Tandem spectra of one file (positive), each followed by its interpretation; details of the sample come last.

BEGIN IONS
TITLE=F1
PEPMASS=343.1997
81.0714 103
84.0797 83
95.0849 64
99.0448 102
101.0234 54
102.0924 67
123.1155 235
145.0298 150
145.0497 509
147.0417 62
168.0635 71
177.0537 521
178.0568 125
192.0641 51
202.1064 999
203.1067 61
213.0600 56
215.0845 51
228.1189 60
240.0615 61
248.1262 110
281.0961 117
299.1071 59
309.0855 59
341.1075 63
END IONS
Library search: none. No confident formula. By mass alone: 101.0234 C4H5O3+, 99.0448 C5H7O2+. tR 191 s.

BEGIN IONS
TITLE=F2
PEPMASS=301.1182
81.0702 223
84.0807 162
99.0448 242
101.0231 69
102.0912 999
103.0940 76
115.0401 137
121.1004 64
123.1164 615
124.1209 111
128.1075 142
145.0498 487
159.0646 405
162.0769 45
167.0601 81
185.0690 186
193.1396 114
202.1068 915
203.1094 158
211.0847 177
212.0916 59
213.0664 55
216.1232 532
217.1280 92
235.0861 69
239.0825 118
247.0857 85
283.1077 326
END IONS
Tentative composition C16H17N2O4+. tR 193 s.

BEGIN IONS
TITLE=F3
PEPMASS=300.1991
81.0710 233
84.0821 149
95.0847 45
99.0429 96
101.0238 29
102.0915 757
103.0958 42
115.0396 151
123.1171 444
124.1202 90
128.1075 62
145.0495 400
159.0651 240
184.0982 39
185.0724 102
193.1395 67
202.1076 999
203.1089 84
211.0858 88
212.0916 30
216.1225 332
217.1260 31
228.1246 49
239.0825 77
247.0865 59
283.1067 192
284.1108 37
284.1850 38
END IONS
Reads as magnesium adduct ion (MgC12H31NO4Na+). Estimated probability 0.56. tR 194 s.

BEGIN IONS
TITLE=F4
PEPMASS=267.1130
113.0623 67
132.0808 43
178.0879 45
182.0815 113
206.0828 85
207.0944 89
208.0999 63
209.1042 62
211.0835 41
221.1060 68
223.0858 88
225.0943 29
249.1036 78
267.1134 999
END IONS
Ion C16H15N2O2+, likely [M+H]+ of C16H14N2O2; structure open. tR 194 s.

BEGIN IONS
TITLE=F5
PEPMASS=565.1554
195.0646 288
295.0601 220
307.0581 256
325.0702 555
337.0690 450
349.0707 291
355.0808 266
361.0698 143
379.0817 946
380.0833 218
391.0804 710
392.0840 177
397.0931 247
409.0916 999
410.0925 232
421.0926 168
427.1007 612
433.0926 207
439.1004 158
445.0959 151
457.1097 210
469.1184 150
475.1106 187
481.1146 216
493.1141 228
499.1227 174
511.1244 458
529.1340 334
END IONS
Ion formula C26H29O14+; adduct and structure open. tR 195 s.

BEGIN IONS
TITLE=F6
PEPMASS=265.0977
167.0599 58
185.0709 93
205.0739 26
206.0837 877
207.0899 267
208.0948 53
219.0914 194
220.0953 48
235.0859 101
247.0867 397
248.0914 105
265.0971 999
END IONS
[M+H]+ of C16H12N2O2, probably Perlolyrine, OCc1ccc(-c2nccc3c2[nH]c2ccccc23)o1. Estimated probability 0.74. tR 220 s.
Structure candidates for C16H12N2O2 [M+H]+, most likely first: 74% Perlolyrine, OCc1ccc(-c2nccc3c2[nH]c2ccccc23)o1 | 26% not listed
Peaks: 167.0599: C11H7N2+ (*c1nccc2c1[nH]c1ccccc12) | 185.0709: C11H9N2O+ (C5H4O lost) | 206.0837: C14H10N2+• | 219.0914: C15H11N2+ (CH2O2 lost) | 247.0867: C16H11N2O+ (H2O lost) | 265.0971: C16H13N2O2+ precursor

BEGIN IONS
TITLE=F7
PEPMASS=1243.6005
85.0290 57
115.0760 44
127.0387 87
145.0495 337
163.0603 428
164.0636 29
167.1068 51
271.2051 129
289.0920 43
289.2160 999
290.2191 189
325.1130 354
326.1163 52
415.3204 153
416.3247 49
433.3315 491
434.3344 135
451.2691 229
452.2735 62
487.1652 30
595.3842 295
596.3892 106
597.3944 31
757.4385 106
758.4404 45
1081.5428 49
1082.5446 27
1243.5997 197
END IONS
[M+H]+ of C57H94O29; a weak lead is CC1CCC2(OC1)OC1CC3C4CCC5CC(OC6OC(CO)C(O)C(OC7OC(CO)C(OC8OC(CO)C(O)C(OC9OC(CO)C(O)C(O)C9O)C8OC8OC(CO)C(O)C(O)C8O)C(O)C7O)C6O)C(O)CC5(C)C4CCC3(C)C1C2C or something close to it. Likely class: Steroids and steroid derivatives. Estimated probability 0.52. tR 231 s.
Peaks: 85.0290: C4H5O2+ | 115.0760: C6H11O2+ | 127.0387: C6H7O3+ | 145.0495: C6H9O4+ | 163.0603: C6H11O5+ | 167.1068: C10H15O2+ | 271.2051: C19H27O+ | 289.0920: C12H17O8+ | 289.2160: C19H29O2+ | 325.1130: C12H21O10+ | 415.3204: C27H43O3+ | 433.3315: C27H45O4+ | 451.2691: C25H39O7+ | 757.4385: C39H65O14+ | 1081.5428: C51H85O24+ | 1243.5997: C57H95O29+ precursor

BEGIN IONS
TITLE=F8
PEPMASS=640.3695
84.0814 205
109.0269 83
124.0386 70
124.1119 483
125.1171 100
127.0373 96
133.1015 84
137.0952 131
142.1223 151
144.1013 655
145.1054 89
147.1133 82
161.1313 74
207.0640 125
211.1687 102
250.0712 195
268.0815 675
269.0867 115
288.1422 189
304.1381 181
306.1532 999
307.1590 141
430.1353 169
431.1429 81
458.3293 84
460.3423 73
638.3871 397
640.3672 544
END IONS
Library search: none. No confident formula. By mass alone: 147.1133 C6H15N2O2+, 133.1015 C10H13+, 124.1119 C8H14N+, 84.0814 C5H10N+. Often a marker: 84.0814 (lysine or pipecolate immonium); isomers are possible. tR 239 s.

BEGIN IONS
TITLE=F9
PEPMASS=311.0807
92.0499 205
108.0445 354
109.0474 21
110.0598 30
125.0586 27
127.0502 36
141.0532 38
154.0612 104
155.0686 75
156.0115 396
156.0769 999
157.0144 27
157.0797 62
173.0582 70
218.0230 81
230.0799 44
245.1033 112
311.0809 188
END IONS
[M+H]+ of C12H14N4O4S, probably Sulfadimethoxine, COc1cc(NS(=O)(=O)c2ccc(N)cc2)nc(OC)n1. Likely class: Benzene and substituted derivatives. Estimated probability 0.79. tR 246 s.
Structure candidates for C12H14N4O4S [M+H]+, most likely first: 79% Sulfadimethoxine, COc1cc(NS(=O)(=O)c2ccc(N)cc2)nc(OC)n1 | 9% sulphamoprine, COc1cc(OC)nc(NS(=O)(=O)c2ccc(N)cc2)n1 | 5% Sulfadoxine, COc1ncnc(NS(=O)(=O)c2ccc(N)cc2)c1OC | 7% not listed
Peaks: 92.0499: C6H6N+ (*c1ccc(N)cc1) | 108.0445: C6H6NO+ | 154.0612: C6H8N3O2+ (*Nc1cc(OC)nc(OC)n1) | 156.0115: C6H6NO2S+ (*S(=O)(=O)c1ccc(N)cc1) | 156.0769: C6H10N3O2+ (*Nc1cc(OC)nc(OC)n1) | 218.0230: C6H8N3O4S+ (*S(=O)(=O)Nc1cc(OC)nc(OC)n1) | 245.1033: C12H13N4O2+ (H2O2S lost) | 311.0809: C12H15N4O4S+ precursor

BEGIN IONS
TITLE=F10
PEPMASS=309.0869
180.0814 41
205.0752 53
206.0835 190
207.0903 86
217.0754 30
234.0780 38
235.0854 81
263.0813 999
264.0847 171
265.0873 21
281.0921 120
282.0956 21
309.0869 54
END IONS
[M+H]+ of C17H12N2O4, probably Flazin, O=C(O)c1cc2c([nH]c3ccccc32)c(-c2ccc(CO)o2)n1. Estimated probability 0.81. tR 255 s.
Structure candidates for C17H12N2O4 [M+H]+, most likely first: 81% Flazin, O=C(O)c1cc2c([nH]c3ccccc32)c(-c2ccc(CO)o2)n1 | 19% not listed
Peaks: 180.0814: C13H10N+ | 206.0835: C14H10N2+• | 263.0813: C16H11N2O2+ (CH2O2 lost) | 281.0921: C16H13N2O3+ (CO lost) | 309.0869: C17H13N2O4+ precursor

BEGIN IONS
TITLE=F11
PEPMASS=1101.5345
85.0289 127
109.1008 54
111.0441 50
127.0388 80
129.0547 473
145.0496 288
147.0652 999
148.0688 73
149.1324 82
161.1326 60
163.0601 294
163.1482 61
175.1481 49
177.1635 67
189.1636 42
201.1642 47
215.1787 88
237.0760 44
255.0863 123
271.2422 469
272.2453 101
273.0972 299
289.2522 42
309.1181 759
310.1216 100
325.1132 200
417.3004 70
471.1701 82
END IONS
[M+H]+ of C50H84O26; a weak lead is C=CC(C)(CCC=C(C)CCC=C(C)CCC=C(C)COC1OC(COC2OC(C)C(O)C(O)C2O)C(O)C(O)C1OC1OC(CO)C(O)C(O)C1O)OC1OC(CO)C(OC2OC(CO)C(O)C(O)C2O)C(O)C1O or something close to it. Likely class: Prenol lipids. Estimated probability 0.53. tR 263 s.
Structure candidates for C50H84O26 [M+H]+, most likely first: 20% C=CC(C)(CCC=C(C)CCC=C(C)CCC=C(C)COC1OC(COC2OC(C)C(O)C(O)C2O)C(O)C(O)C1OC1OC(CO)C(O)C(O)C1O)OC1OC(CO)C(O)C(O)C1OC1OC(CO)C(O)C(O)C1O | 17% Capsianoside III, C=CC(C)(CCC=C(C)CCC=C(C)CCC=C(C)COC1OC(CO)C(O)C(O)C1OC1OC(COC2OC(C)C(O)C(O)C2O)C(O)C(O)C1O)OC1OC(CO)C(O)C(O)C1OC1OC(CO)C(O)C(O)C1O | 5% C=CC(C)(CCC=C(C)CCC=C(C)CCC=C(C)COC1OC(COC2OC(C)C(O)C(O)C2O)C(O)C(O)C1OC1OC(CO)C(O)C(O)C1O)OC1OC(CO)C(OC2OC(CO)C(O)C(O)C2O)C(O)C1O | 4% C=CC(C)(CCC=C(C)CCC=C(C)C(O)CC=C(C)COC1OC(COC2OC(C)C(O)C(O)C2O)C(OC2OC(C)C(O)C(O)C2O)C(O)C1O)OC1OC(CO)C(O)C(O)C1OC1OC(CO)C(O)C(O)C1O | 54% not listed
Peaks: 85.0289: C4H5O2+ | 109.1008: C8H13+ | 111.0441: C6H7O2+ | 127.0388: C6H7O3+ | 129.0547: C6H9O3+ | 145.0496: C6H9O4+ | 147.0652: C6H11O4+ | 149.1324: C11H17+ | 161.1326: C12H17+ | 163.0601: C6H11O5+ | 163.1482: C12H19+ | 175.1481: C13H19+ | 177.1635: C13H21+ | 189.1636: C14H21+ | 201.1642: C15H21+ | 215.1787: C16H23+ | 237.0760: C12H13O5+ | 255.0863: C12H15O6+ | 271.2422: C20H31+ | 273.0972: C12H17O7+ | 289.2522: C20H33O+ | 309.1181: C12H21O9+ | 325.1132: C12H21O10+ | 417.3004: C26H41O4+ | 471.1701: C18H31O14+

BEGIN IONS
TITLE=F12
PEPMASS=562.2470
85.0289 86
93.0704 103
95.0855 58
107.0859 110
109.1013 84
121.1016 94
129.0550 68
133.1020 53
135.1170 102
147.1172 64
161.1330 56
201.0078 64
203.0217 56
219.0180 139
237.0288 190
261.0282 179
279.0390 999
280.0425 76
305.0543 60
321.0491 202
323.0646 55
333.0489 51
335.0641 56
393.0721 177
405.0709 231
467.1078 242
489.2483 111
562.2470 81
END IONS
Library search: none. No confident formula. By mass alone: 161.1330 C12H17+, 147.1172 C11H15+, 135.1170 C10H15+, 133.1020 C10H13+, 129.0550 C6H9O3+, 121.1016 C9H13+, 109.1013 C8H13+, 107.0859 C8H11+, 95.0855 C7H11+, 93.0704 C7H9+, 85.0289 C4H5O2+. tR 276 s.

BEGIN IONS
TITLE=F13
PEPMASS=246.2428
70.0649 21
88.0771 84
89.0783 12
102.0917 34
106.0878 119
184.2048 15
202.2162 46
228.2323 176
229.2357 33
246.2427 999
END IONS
Ion formula C14H32NO2+; adduct and structure open. A better scan would help confirm this. Estimated probability 0.98. tR 282 s.
Peaks: 202.2162: C12H28NO+ (C2H4O lost) | 228.2323: C14H30NO+ (H2O lost) | 246.2427: C14H32NO2+ precursor

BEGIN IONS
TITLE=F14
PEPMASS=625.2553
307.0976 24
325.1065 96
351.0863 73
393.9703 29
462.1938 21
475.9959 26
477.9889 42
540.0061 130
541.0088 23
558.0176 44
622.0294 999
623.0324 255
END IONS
Tentative composition C36H37N2O8+. Much of the strong signal is not assigned to this ion. tR 300 s.

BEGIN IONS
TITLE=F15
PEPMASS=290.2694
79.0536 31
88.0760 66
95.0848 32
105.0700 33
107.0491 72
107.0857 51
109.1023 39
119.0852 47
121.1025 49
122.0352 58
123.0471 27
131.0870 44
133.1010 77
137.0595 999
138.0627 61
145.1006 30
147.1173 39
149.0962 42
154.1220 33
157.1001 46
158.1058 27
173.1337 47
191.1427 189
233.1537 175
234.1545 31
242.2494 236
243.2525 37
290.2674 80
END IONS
Tentative composition C16H36NO3+. tR 329 s.

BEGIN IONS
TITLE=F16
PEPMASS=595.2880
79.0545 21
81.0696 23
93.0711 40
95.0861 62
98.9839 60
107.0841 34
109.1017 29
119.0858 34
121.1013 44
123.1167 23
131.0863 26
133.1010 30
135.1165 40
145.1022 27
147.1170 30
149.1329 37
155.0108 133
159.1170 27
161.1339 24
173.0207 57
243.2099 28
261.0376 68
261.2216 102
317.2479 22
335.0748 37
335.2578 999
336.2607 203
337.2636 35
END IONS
Likely the lipid LPI 18:3 (C27H47O12P, [M+H]+). Estimated probability 0.78. tR 361 s.
Peaks: 95.0861: C7H11+ | 98.9839: H4O4P+ | 121.1013: C9H13+ | 135.1165: C10H15+ | 155.0108: C3H8O5P+ | 173.0207: C3H10O6P+ | 261.0376: C6H14O9P+ | 261.2216: C18H29O+ | 335.2578: C21H35O3+

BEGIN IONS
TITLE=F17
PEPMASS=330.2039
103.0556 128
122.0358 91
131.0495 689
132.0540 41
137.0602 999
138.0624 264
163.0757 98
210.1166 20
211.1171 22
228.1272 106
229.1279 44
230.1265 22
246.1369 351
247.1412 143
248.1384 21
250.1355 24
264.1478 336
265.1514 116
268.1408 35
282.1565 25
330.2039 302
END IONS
Tentatively Dihydrocapsaicin, COc1cc(CNC(=O)CCCCCCC(C)C)ccc1O (C18H29NO3, [M+Na]+). A better scan would help confirm this. Estimated probability 0.55. tR 366 s.
Structure candidates for C18H29NO3 [M+Na]+, most likely first: 55% Dihydrocapsaicin, COc1cc(CNC(=O)CCCCCCC(C)C)ccc1O | 10% n-vanillyldecanamide, CCCCCCCCCC(=O)NCc1ccc(O)c(OC)c1 | 3% N-[(4-hydroxy-3-methoxyphenyl)methyl]-7-methylnonanamide, CCC(C)CCCCCC(=O)NCc1ccc(O)c(OC)c1 | 32% not listed
Peaks: 131.0495: C9H7O+ | 137.0602: C8H9O2+ | 163.0757: C10H11O2+ | 330.2039: C18H29NNaO3+ precursor

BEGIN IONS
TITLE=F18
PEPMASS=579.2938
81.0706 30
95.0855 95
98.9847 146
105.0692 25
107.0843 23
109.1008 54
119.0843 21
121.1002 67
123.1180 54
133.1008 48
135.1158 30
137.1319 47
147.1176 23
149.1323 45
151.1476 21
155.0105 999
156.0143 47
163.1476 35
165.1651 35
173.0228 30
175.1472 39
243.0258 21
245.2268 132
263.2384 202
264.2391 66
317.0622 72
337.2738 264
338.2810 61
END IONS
Tentative composition C27H48O11P+. Likely class: Glycerophospholipids. Estimated probability 0.81. tR 378 s.
Peaks: 95.0855: C7H11+ | 98.9847: H4O4P+ | 109.1008: C8H13+ | 133.1008: C10H13+ | 137.1319: C10H17+ | 149.1323: C11H17+ | 155.0105: C3H8O5P+ | 245.2268: C18H29+ | 337.2738: C21H37O3+

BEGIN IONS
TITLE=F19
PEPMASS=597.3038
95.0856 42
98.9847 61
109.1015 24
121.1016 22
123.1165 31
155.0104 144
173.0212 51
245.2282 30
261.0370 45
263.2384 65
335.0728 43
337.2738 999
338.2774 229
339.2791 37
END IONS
Tentatively the lipid LPI 18:2 (C27H49O12P, [M+H]+). Estimated probability 0.67. tR 380 s.
Peaks: 95.0856: C7H11+ | 98.9847: H4O4P+ | 155.0104: C3H8O5P+ | 173.0212: C3H10O6P+ | 261.0370: C6H14O9P+ | 337.2738: C21H37O3+

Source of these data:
Source given for the study: food metagenome
MS platform: maXis
Preparation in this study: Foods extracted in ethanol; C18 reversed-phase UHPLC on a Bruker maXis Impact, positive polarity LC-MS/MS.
This injection: dose: 10x dilution; extract: ethanol; method: C18 RP-UHPLC, positive mode, maXis Impact; material: food
Title: FOOD Project - Plate 1
